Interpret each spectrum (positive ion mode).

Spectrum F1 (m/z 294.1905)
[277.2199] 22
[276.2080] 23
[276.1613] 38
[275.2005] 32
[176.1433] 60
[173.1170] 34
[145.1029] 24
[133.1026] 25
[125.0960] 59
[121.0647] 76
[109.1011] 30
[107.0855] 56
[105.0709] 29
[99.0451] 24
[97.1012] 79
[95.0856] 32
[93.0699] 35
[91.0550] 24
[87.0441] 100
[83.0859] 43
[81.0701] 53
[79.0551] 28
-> Ion formula probably C13H28NO6+. It comes off at 197 s.
Peak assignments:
  176.1433 = C12H18N+
  173.1170 = C9H17O3+
  125.0960 = C8H13O+
  121.0647 = C8H9O+
  109.1011 = C8H13+
  107.0855 = C8H11+
  97.1012 = C7H13+
  95.0856 = C7H11+
  93.0699 = C7H9+
  91.0550 = C7H7+
  87.0441 = C4H7O2+
  83.0859 = C6H11+
  81.0701 = C6H9+
  79.0551 = C6H7+

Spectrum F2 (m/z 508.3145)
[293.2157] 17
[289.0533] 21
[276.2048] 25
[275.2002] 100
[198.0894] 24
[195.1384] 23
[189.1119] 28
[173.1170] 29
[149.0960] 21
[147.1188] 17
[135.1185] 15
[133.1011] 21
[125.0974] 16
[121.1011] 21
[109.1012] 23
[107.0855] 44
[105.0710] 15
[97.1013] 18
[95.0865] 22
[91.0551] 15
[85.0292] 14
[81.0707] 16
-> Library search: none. Formula: undetermined. Fragments with one fitting formula: 109.1012 C8H13+, 107.0855 C8H11+, 97.1013 C7H13+, 95.0865 C7H11+, 91.0551 C7H7+, 85.0292 C4H5O2+, 81.0707 C6H9+. It comes off at 197 s.

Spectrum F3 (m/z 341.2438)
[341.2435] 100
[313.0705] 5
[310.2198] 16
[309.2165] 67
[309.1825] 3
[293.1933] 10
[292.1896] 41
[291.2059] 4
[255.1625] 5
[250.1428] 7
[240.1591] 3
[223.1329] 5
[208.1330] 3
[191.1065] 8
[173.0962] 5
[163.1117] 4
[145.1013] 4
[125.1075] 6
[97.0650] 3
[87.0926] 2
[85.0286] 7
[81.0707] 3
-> Ion formula probably C18H33N2O4+. This spectrum alone may not be enough to confirm it. It comes off at 188 s.
Peak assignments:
  341.2435 = C18H33N2O4+ (precursor)
  309.2165 = C17H29N2O3+ (CH4O lost)
  292.1896 = C17H26NO3+ (CH7NO lost)
  291.2059 = C17H27N2O2+ (CH6O2 lost)
  240.1591 = C13H22NO3+
  223.1329 = C13H19O3+
  208.1330 = C12H18NO2+
  173.0962 = C12H13O+
  163.1117 = C11H15O+
  145.1013 = C11H13+
  125.1075 = C7H13N2+
  97.0650 = C6H9O+
  85.0286 = C4H5O2+

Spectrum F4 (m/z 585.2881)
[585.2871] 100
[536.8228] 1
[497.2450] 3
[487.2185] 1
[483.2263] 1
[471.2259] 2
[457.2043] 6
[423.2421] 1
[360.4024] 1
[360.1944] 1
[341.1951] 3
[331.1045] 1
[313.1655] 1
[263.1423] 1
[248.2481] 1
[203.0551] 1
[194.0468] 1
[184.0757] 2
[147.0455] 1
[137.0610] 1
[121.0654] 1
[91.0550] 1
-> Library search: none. Formula: undetermined. Fragments with one fitting formula: 121.0654 C8H9O+, 91.0550 C7H7+. It comes off at 195 s.

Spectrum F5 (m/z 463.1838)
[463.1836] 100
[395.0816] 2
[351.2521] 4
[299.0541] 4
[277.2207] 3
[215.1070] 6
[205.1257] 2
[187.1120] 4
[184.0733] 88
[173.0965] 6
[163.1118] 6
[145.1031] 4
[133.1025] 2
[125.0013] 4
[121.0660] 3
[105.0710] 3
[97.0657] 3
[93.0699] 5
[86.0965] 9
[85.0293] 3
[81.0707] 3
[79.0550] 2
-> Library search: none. Formula: undetermined. Fragments with one fitting formula: 93.0699 C7H9+, 86.0965 C5H12N+. It comes off at 192 s.

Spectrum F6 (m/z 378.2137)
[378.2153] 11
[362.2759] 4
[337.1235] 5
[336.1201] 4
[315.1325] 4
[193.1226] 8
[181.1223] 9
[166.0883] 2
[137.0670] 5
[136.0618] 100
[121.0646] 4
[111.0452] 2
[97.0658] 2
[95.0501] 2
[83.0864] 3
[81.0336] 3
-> Ion formula probably C18H28N5O4+. It comes off at 187 s.
Peak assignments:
  378.2153 = C18H28N5O4+ (precursor)
  193.1226 = C12H17O2+
  181.1223 = C11H17O2+
  136.0618 = C5H6N5+
Ranked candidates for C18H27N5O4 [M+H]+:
  COC(=O)CCCCCCCC1OC(n2cnc3c(N)ncnc32)CC1O (in silico), p=13%
  none of these, p=87%

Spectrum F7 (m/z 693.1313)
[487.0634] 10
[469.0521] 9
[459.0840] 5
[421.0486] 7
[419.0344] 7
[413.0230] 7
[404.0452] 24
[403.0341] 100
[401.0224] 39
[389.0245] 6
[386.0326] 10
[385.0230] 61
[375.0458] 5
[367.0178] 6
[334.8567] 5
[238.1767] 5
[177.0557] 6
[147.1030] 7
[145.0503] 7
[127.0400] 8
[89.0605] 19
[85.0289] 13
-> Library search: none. Formula: undetermined. Fragments with one fitting formula: 89.0605 C4H9O2+, 85.0289 C4H5O2+. It comes off at 191 s.

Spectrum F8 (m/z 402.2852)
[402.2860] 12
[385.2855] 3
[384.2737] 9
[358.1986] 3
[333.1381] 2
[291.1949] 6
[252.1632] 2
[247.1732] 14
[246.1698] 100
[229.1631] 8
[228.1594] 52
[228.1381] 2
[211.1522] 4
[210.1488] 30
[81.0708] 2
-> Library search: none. Candidate ion formulas, none certain: C21H40NO6+, score 0.91. The first would be C21H39NO6 as [M+H]+. Under C21H40NO6+: fragment formulas: 384.2737 C21H38NO5+, 291.1949 C18H27O3+, 246.1698 C12H24NO4+, 228.1594 C12H22NO3+, 210.1488 C12H20NO2+. It comes off at 192 s.

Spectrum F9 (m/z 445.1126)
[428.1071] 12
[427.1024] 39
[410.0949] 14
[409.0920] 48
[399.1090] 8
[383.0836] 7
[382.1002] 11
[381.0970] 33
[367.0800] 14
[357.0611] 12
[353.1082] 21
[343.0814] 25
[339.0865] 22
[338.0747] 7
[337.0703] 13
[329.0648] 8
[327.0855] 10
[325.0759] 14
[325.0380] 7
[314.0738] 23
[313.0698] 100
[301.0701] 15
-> Likely formula C22H20O10 ([M+H]+, ion C22H21O10+). Likely class: Flavonoids. It comes off at 189 s.
Peak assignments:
  427.1024 = C22H19O9+ (H2O lost)
  409.0920 = C22H17O8+ (2 H2O lost)
  399.1090 = C21H19O8+ (CH2O2 lost)
  381.0970 = C21H17O7+ (CH2O2 + H2O lost)
  367.0800 = C20H15O7+ (C2H6O3 lost)
  357.0611 = C18H13O8+ (C4H8O2 lost)
  343.0814 = C18H15O7+
  339.0865 = C19H15O6+
  337.0703 = C19H13O6+
  329.0648 = C17H13O7+
  327.0855 = C18H15O6+
  313.0698 = C17H13O6+
  301.0701 = C16H13O6+

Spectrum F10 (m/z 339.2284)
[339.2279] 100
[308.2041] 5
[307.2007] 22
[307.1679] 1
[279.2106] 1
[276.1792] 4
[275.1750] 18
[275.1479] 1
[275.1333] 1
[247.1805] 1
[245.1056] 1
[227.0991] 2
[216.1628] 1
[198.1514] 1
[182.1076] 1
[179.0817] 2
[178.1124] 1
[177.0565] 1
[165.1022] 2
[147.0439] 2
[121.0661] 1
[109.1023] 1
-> Ion formula probably C21H32NaO2+. Another ion of the same compound would help confirm this. It comes off at 197 s.

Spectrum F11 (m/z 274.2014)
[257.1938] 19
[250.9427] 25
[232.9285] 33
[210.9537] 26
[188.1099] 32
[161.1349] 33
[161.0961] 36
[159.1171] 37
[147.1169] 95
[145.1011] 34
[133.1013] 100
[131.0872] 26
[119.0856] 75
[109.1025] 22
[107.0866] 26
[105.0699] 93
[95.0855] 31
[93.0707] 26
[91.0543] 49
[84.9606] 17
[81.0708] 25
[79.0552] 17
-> Likely formula C14H24O4 ([M+NH4]+, ion C14H28NO4+). It comes off at 199 s.
Peak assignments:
  161.0961 = C11H13O+
  159.1171 = C12H15+
  147.1169 = C11H15+
  145.1011 = C11H13+
  119.0856 = C9H11+
  105.0699 = C8H9+
  95.0855 = C7H11+
  93.0707 = C7H9+
  91.0543 = C7H7+
  81.0708 = C6H9+
  79.0552 = C6H7+

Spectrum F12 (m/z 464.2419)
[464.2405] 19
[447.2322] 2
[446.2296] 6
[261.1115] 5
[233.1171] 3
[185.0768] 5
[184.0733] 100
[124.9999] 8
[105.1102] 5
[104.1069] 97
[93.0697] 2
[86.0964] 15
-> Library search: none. Candidate ion formulas, none certain: C21H39NO8P+, score 0.78; C26H35NNaO5+, score 0.09. The first would be C21H38NO8P as [M+H]+. Under C21H39NO8P+: peaks explained: 446.2296 C21H37NO7P+, 184.0733 C5H15NO4P+, 124.9999 C2H6O4P+, 104.1069 C5H14NO+, 86.0964 C5H12N+. It comes off at 196 s.

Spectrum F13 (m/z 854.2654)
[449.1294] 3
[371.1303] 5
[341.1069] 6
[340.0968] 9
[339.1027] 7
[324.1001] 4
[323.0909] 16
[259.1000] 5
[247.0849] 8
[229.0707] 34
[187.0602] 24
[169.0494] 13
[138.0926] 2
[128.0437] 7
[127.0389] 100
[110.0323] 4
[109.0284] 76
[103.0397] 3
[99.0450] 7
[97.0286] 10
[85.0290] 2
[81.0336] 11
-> Ion formula probably C38H48NO21+. It comes off at 195 s.
Peak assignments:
  341.1069 = C12H21O11+
  340.0968 = C22H14NO3+
  339.1027 = C23H15O3+
  323.0909 = C19H15O5+
  229.0707 = C10H13O6+
  187.0602 = C8H11O5+
  169.0494 = C8H9O4+
  127.0389 = C6H7O3+
  109.0284 = C6H5O2+
  99.0450 = C5H7O2+
  97.0286 = C5H5O2+
  81.0336 = C5H5O+

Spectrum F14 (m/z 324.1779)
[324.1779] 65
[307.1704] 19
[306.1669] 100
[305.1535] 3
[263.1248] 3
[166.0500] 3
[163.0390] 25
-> Likely formula C15H27NO5 ([M+Na]+, ion C15H27NNaO5+). It comes off at 191 s.
Peak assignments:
  324.1779 = C15H27NNaO5+ (precursor)
  306.1669 = C15H25NNaO4+ (H2O lost)
  163.0390 = C9H7O3+

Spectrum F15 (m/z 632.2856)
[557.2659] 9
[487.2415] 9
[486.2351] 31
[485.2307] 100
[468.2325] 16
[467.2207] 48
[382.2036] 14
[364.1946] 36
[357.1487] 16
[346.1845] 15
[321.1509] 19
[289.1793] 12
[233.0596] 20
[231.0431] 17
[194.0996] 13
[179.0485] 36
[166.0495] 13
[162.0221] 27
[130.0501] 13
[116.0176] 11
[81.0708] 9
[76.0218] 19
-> Likely formula C28H45N3O11S ([M+H]+, ion C28H46N3O11S+). Likely class: Carboxylic acids and derivatives. This scan alone may not settle the call. It comes off at 199 s.
Peak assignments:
  467.2207 = C23H35N2O6S+
  382.2036 = C20H32NO4S+
  321.1509 = C18H25O3S+
  289.1793 = C18H25O3+
  194.0996 = C11H16NS+
  166.0495 = C8H8NO3+
  162.0221 = C5H8NO3S+
  130.0501 = C5H8NO3+
  81.0708 = C6H9+
  76.0218 = C2H6NS+

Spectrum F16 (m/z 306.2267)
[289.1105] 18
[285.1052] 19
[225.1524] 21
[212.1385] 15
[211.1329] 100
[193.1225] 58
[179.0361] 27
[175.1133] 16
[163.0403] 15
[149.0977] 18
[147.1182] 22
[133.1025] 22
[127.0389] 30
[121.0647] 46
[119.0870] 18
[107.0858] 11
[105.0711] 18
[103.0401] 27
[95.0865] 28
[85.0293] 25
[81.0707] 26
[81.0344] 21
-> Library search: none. Candidate ion formulas, none certain: C15H32NO5+, score 0.78. The first would be C15H31NO5 as [M+H]+. Under C15H32NO5+: fragments: 211.1329 C12H19O3+, 193.1225 C12H17O2+, 127.0389 C6H7O3+, 121.0647 C8H9O+, 107.0858 C8H11+, 95.0865 C7H11+, 85.0293 C4H5O2+, 81.0707 C6H9+, 81.0344 C5H5O+. It comes off at 187 s.

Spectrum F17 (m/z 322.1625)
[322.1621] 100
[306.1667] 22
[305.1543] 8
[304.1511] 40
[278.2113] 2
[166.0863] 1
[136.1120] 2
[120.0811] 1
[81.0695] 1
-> Ion formula probably C15H25NNaO5+. It comes off at 193 s.
Peak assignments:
  322.1621 = C15H25NNaO5+ (precursor)
  304.1511 = C15H23NNaO4+ (H2O lost)
  136.1120 = C9H14N+

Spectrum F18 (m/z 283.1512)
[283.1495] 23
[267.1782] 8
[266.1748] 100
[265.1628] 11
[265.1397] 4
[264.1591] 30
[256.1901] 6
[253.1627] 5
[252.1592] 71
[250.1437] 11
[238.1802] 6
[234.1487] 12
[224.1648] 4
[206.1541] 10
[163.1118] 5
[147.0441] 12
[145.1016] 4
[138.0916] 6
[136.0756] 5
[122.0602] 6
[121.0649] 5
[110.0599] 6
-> Ion formula probably C13H24NaO5+. This scan alone may not settle the call. Some main peaks are unassigned, so the spectrum may be mixed. It comes off at 191 s.

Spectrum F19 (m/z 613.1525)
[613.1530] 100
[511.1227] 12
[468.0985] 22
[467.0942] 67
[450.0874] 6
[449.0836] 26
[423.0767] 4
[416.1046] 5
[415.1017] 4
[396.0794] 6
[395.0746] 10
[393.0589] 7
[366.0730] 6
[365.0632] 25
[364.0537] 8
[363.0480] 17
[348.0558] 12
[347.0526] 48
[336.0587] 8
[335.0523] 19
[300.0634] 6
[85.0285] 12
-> Likely formula C28H30O14 ([M+Na]+, ion C28H30NaO14+). It comes off at 188 s.
Peak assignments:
  613.1530 = C28H30NaO14+ (precursor)
  467.0942 = C22H20NaO10+
  449.0836 = C22H18NaO9+
  365.0632 = C18H14NaO7+
  364.0537 = C18H13NaO7+•
  347.0526 = C18H12NaO6+
  335.0523 = C17H12NaO6+
  85.0285 = C4H5O2+

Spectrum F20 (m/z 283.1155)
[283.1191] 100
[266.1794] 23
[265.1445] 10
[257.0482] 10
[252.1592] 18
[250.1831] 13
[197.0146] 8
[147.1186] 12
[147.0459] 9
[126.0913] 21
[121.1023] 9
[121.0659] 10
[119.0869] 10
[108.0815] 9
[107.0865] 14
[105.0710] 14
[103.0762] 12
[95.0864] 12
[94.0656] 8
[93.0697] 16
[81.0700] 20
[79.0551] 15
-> Ion formula probably C12H20NaO6+. It comes off at 197 s.

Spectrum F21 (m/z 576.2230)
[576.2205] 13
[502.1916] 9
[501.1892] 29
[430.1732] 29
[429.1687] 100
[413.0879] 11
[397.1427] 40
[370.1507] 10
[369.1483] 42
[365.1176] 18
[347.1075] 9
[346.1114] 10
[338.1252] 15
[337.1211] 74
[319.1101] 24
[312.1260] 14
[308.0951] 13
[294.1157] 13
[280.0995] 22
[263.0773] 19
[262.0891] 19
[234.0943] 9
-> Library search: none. Formula: undetermined. Precursor loses C2H5NO2 to 501.1892. It comes off at 199 s.

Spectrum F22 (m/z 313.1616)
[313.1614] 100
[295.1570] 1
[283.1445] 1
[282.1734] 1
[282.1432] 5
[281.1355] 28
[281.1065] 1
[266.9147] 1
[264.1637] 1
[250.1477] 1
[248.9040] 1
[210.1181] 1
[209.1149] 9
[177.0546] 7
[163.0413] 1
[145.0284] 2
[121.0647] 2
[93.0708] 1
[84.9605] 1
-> Ion formula probably C14H26NaO6+. It comes off at 193 s.
Peak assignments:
  313.1614 = C14H26NaO6+ (precursor)
  281.1355 = C13H22NaO5+ (CH4O lost)
  209.1149 = C10H18NaO3+
  121.0647 = C8H9O+

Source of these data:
Species: Zea mays with Bacillus subtilis
Mass spectrometer: Q-Exactive
Preparation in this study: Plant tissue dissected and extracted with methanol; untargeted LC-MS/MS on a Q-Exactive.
Material: corn plant tissue
Extract: methanol
Treatment: Bacillus subtilis inoculation
Dataset: Corn-Bacillus Interaction V
Keywords: Metabolomics, LC-MS/MS, Corn, Plant Microbe interaction
